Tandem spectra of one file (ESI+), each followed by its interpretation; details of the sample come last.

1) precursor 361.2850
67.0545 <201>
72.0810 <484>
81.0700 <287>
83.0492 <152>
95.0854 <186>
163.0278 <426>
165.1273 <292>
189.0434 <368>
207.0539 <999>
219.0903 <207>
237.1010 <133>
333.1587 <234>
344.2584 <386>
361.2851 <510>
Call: The ion is C22H37N2O2+. This scan alone may not settle the call. Estimated probability 0.97. Observed at 301 s.
Peak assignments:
  361.2851 C22H37N2O2+ (precursor)
  344.2584 C22H34NO2+
  165.1273 C11H17O+
  95.0854 C7H11+
  83.0492 C5H7O+
  81.0700 C6H9+
  72.0810 C4H10N+
  67.0545 C5H7+

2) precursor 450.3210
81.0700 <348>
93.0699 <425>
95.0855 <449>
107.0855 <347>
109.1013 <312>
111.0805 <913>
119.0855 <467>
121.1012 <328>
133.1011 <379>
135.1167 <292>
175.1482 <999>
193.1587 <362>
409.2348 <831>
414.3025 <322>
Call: [M+H]+ of C26H43NO5; probably Glycoursodeoxycholic acid, CC(CCC(=O)NCC(=O)O)C1CCC2C3C(O)CC4CC(O)CCC4(C)C3CCC12C or a near isomer. Class: Steroids and steroid derivatives. Estimated probability 0.82. Observed at 304 s.
Peak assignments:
  193.1587 C13H21O+
  175.1482 C13H19+
  135.1167 C10H15+
  121.1012 C9H13+
  119.0855 C9H11+
  111.0805 C7H11O+
  109.1013 C8H13+
  107.0855 C8H11+
  95.0855 C7H11+
  93.0699 C7H9+
  81.0700 C6H9+
Chance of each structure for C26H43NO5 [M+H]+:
  glycodeoxycholic acid, CC(CCC(=O)NCC(=O)O)C1CCC2C3CCC4CC(O)CCC4(C)C3CC(O)C12C 8%
  Glycoursodeoxycholic acid, CC(CCC(=O)NCC(=O)O)C1CCC2C3C(O)CC4CC(O)CCC4(C)C3CCC12C 4%
  Glycohyodeoxycholic acid, CC(CCC(=O)NCC(=O)O)C1CCC2C3CC(O)C4CC(O)CCC4(C)C3CCC12C 4%
  something else 84%

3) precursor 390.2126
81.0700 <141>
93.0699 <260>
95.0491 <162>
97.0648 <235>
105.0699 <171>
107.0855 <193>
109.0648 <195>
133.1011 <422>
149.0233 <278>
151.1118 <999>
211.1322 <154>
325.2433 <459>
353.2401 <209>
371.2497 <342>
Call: Ion C18H32NO8+, likely [M+NH4]+ of C18H28O8; structure open. Class: Carboxylic acids and derivatives. This scan alone may not settle the call. Estimated probability 0.92. Observed at 304 s.
Peak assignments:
  211.1322 C12H19O3+
  151.1118 C10H15O+
  149.0233 C8H5O3+
  109.0648 C7H9O+
  107.0855 C8H11+
  105.0699 C8H9+
  97.0648 C6H9O+
  95.0491 C6H7O+
  93.0699 C7H9+
  81.0700 C6H9+

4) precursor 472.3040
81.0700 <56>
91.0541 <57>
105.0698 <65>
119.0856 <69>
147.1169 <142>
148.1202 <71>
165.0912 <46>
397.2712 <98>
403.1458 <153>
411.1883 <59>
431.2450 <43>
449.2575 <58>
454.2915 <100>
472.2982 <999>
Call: Precursor loses C2H5NO2 to 397.2712. Fragments with one fitting formula: 147.1169 C11H15+, 119.0856 C9H11+, 105.0698 C8H9+, 91.0541 C7H7+, 81.0700 C6H9+. Commonly read as 91.0541 (benzyl or tropylium), though other structures fit. Observed at 307 s.

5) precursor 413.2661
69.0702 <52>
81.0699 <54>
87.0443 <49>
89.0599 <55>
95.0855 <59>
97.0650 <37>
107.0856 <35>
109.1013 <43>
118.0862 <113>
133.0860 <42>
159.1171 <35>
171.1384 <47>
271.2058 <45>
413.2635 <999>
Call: Fragments with one fitting formula: 171.1384 C10H19O2+, 159.1171 C12H15+, 118.0862 C5H12NO2+, 109.1013 C8H13+, 107.0856 C8H11+, 97.0650 C6H9O+, 95.0855 C7H11+, 89.0599 C4H9O2+, 87.0443 C4H7O2+, 81.0699 C6H9+, 69.0702 C5H9+. Commonly read as 89.0599 (polyethylene glycol unit), though other structures fit. Observed at 310 s.

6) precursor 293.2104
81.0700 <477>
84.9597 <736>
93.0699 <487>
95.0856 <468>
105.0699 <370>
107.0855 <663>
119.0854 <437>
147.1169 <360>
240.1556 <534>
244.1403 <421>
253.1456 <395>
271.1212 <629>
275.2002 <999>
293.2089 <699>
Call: Precursor loses H2O to 275.2002. Fragments with one fitting formula: 147.1169 C11H15+, 119.0854 C9H11+, 107.0855 C8H11+, 105.0699 C8H9+, 95.0856 C7H11+, 93.0699 C7H9+, 81.0700 C6H9+. Observed at 311 s.

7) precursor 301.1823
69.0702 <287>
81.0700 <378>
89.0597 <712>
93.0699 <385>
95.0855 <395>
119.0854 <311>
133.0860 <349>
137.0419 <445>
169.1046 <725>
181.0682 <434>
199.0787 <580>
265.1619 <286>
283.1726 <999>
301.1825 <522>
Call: Precursor loses H2O to 283.1726, 2 H2O to 265.1619. Fragments with one fitting formula: 95.0855 C7H11+, 93.0699 C7H9+, 89.0597 C4H9O2+, 81.0700 C6H9+, 69.0702 C5H9+. Commonly read as 89.0597 (polyethylene glycol unit), though other structures fit. Observed at 313 s.

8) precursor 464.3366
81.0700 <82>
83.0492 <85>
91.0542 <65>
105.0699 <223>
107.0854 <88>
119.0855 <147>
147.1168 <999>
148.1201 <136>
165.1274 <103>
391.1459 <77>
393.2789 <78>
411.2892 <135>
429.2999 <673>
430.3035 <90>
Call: Ion C27H46NO5+, likely [M+NH4]+ of C27H42O5; structure open. Estimated probability 0.80. Observed at 316 s.
Peak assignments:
  429.2999 C27H41O4+
  411.2892 C27H39O3+
  393.2789 C27H37O2+
  165.1274 C11H17O+
  147.1168 C11H15+
  119.0855 C9H11+
  107.0854 C8H11+
  105.0699 C8H9+
  91.0542 C7H7+
  83.0492 C5H7O+
  81.0700 C6H9+

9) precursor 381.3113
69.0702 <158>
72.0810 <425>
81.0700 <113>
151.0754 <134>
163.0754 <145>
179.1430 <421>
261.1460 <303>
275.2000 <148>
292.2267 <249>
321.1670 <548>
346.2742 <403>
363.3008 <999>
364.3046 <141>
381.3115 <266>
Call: Best ion formula, uncertain: C22H41N2O3+. Estimated probability 0.82. Observed at 316 s.
Peak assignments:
  381.3115 C22H41N2O3+ (precursor)
  363.3008 C22H39N2O2+
  346.2742 C22H36NO2+
  292.2267 C18H30NO2+
  179.1430 C12H19O+
  163.0754 C10H11O2+
  151.0754 C9H11O2+
  81.0700 C6H9+
  72.0810 C4H10N+
  69.0702 C5H9+

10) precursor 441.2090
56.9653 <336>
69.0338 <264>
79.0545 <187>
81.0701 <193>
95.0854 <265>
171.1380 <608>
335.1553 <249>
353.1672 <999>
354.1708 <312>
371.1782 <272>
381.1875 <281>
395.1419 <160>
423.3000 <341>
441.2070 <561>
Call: Ion C20H34NaO9+, likely [M+Na]+ of C20H34O9; structure open. Observed at 317 s.

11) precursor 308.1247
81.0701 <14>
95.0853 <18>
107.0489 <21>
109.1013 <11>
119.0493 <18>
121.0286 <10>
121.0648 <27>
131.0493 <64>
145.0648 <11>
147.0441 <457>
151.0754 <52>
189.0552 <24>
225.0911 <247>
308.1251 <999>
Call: [M+Na]+ of C17H19NO3, probably Piperine, O=C(C=CC=Cc1ccc2c(c1)OCO2)N1CCCCC1. Class: Benzodioxoles. Another ion of the same compound would help confirm this. Estimated probability 0.77. Observed at 317 s.
Peak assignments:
  308.1251 C17H19NNaO3+ (precursor)
  225.0911 C15H13O2+
  189.0552 C11H9O3+
  151.0754 C9H11O2+
  147.0441 C9H7O2+
  131.0493 C9H7O+
  121.0648 C8H9O+
  107.0489 C7H7O+

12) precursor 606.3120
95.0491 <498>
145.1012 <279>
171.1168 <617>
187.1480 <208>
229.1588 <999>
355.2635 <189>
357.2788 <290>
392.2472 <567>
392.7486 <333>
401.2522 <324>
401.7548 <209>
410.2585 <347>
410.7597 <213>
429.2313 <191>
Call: Fragments with one fitting formula: 171.1168 C13H15+, 145.1012 C11H13+, 95.0491 C6H7O+. Observed at 321 s.

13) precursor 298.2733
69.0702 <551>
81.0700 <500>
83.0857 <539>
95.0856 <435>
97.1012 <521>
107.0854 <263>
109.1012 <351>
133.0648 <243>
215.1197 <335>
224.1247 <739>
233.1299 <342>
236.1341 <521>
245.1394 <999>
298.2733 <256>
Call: Best ion formula, uncertain: C18H36NO2+. Estimated probability 0.86. Observed at 323 s.
Peak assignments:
  298.2733 C18H36NO2+ (precursor)
  109.1012 C8H13+
  107.0854 C8H11+
  97.1012 C7H13+
  95.0856 C7H11+
  83.0857 C6H11+
  81.0700 C6H9+
  69.0702 C5H9+

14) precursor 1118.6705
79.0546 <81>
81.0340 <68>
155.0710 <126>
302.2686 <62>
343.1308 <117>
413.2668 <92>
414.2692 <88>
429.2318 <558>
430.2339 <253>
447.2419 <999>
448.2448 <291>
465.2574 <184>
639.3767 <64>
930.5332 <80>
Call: Fragments with one fitting formula: 155.0710 C8H11O3+, 81.0340 C5H5O+, 79.0546 C6H7+. Observed at 324 s.

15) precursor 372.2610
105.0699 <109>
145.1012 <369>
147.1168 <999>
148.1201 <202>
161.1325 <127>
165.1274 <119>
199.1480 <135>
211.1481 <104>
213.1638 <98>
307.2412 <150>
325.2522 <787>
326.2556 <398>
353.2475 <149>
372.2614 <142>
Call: The ion is C24H35O3+. Class: Steroids and steroid derivatives. The selected precursor is its M+1 isotope peak. Estimated probability 0.97. Observed at 328 s.

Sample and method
Species: Homo sapiens
Instrument: Q Exactive
Study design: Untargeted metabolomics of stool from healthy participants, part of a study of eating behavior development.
Method: C18 RP-UHPLC, Q Exactive, positive mode
Material: stool
Extract: ethanol-water (9:1)
Clinical group: healthy
Dataset: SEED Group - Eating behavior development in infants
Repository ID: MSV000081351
